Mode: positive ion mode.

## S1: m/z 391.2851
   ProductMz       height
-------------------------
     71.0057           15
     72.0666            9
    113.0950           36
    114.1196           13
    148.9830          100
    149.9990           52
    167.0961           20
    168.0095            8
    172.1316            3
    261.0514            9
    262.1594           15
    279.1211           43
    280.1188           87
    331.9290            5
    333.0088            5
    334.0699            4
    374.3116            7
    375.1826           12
Ion formula probably C24H39O4+. A better scan would help confirm this. Some main peaks are unassigned, so the spectrum may be mixed. tR 33.4 min.

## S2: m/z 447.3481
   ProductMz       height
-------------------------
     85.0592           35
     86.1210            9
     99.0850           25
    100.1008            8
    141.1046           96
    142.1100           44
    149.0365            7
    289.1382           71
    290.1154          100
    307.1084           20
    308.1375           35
Ion formula probably C28H47O4+. A better scan would help confirm this. Some main peaks are unassigned, so the spectrum may be mixed. tR 33.8 min.

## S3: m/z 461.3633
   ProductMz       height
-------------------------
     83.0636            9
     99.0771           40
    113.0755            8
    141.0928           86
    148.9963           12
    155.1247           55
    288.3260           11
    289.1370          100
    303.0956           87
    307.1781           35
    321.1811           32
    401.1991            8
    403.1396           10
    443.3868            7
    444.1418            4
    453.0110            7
Ion formula probably C29H49O4+. A better scan would help confirm this. Some main peaks are unassigned, so the spectrum may be mixed. tR 32.8 min.

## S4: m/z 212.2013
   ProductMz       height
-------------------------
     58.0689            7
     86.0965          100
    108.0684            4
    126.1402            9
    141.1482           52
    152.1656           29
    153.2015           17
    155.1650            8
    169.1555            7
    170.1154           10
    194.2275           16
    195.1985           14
Ion formula probably C13H26NO+. (p = 0.76). tR 32.7 min.
Fragment ions: 86.0965: C5H12N+

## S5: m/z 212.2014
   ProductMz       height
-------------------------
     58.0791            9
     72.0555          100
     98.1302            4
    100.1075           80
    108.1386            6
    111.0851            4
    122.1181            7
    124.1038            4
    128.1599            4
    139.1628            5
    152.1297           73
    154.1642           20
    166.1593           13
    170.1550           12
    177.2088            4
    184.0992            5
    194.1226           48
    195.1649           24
Ion formula probably C13H26NO+. tR 34.0 min.

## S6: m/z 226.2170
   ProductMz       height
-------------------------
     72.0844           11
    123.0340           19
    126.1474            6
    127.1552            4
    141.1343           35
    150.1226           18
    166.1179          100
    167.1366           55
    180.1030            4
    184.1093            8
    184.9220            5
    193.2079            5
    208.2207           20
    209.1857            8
Ion formula probably C14H28NO+. A better scan would help confirm this. Some main peaks are unassigned, so the spectrum may be mixed. tR 32.5 min.

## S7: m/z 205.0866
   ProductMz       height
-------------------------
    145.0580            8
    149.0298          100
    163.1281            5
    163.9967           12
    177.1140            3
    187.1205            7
Ion formula probably C12H13O3+. A better scan would help confirm this. Some main peaks are unassigned, so the spectrum may be mixed. tR 33.4 min.

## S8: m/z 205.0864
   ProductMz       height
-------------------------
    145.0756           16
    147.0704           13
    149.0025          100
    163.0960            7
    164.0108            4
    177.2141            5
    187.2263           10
Ion formula probably C12H13O3+. A better scan would help confirm this. Some main peaks are unassigned, so the spectrum may be mixed. tR 34.0 min.

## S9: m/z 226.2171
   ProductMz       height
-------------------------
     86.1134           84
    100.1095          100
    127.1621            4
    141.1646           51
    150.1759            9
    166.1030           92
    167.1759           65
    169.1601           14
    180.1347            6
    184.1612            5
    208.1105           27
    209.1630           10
Ion formula probably C14H28NO+. A better scan would help confirm this. Some main peaks are unassigned, so the spectrum may be mixed. tR 33.3 min.

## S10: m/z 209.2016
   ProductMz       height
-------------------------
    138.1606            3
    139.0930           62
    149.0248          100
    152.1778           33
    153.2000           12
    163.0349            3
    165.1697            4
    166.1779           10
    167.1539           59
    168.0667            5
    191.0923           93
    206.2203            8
Likely siloxane background ion. A better scan would help confirm this. (p = 0.93). tR 32.7 min.

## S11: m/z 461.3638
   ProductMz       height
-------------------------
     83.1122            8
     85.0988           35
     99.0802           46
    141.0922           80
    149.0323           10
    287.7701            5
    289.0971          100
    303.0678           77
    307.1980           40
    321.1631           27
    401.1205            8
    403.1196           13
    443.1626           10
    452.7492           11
Ion formula probably C29H49O4+. This ion alone may not settle the call. Some main peaks are unassigned, so the spectrum may be mixed. tR 33.9 min.

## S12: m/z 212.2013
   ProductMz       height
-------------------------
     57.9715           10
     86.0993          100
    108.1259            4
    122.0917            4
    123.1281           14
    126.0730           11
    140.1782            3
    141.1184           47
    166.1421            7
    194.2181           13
Ion formula probably C13H26NO+. Some main peaks are unassigned, so the spectrum may be mixed. tR 33.1 min.

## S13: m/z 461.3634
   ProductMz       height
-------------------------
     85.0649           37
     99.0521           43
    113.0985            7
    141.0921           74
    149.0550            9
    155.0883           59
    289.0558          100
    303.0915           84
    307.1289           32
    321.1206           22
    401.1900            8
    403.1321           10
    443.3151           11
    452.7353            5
Ion formula probably C29H49O4+. Some main peaks are unassigned, so the spectrum may be mixed. tR 33.3 min.

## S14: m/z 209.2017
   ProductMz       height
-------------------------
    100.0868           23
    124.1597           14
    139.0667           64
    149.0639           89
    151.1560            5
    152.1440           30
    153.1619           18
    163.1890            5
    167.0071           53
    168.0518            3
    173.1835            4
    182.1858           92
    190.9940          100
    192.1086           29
Ion formula probably C13H25N2+. A better scan would help confirm this. Some main peaks are unassigned, so the spectrum may be mixed. tR 33.3 min.

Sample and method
Acquired on: LTQ Velos ETD
Sample: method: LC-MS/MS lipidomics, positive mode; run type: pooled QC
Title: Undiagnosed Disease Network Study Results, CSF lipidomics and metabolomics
